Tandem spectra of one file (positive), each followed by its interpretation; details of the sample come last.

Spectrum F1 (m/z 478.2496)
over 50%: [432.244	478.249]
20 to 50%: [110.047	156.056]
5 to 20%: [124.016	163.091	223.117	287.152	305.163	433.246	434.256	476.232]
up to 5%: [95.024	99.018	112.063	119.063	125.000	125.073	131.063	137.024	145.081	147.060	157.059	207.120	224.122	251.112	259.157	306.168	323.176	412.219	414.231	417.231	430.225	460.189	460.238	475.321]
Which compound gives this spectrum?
Losses from the precursor: CH2O2 to 432.244. By mass alone: 99.018 C3H3N2O2+, 95.024 C4H3N2O+. Retention 2.9 min.

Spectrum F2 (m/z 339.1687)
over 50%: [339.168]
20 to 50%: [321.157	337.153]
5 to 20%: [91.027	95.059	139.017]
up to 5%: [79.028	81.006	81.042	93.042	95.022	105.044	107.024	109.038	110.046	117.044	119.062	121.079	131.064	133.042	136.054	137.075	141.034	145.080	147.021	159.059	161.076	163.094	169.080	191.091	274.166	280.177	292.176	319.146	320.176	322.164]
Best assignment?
Losses from the precursor: H2O to 321.157. By mass alone: 117.044 C7H5N2+. Candidate ion formulas, none certain: C18H24N2NaO3+ (61% of fragment height). Retention 3.0 min.

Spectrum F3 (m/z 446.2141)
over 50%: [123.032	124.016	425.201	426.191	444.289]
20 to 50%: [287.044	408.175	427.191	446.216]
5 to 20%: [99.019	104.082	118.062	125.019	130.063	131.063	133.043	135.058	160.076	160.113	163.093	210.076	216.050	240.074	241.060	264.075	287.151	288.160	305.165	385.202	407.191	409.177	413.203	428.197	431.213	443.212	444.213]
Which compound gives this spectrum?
By mass alone: 160.113 C11H14N+, 104.082 C3H10N3O+, 99.019 C3H3N2O2+. Retention 3.1 min.

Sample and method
Species: Cantharellus subalbidus
Acquired on: impact HD
Setting: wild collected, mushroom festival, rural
Material: mushroom fruiting body tissue
Extract: methanol
Title: Mount Pisgah Mushrooms 2019 Samples
MassIVE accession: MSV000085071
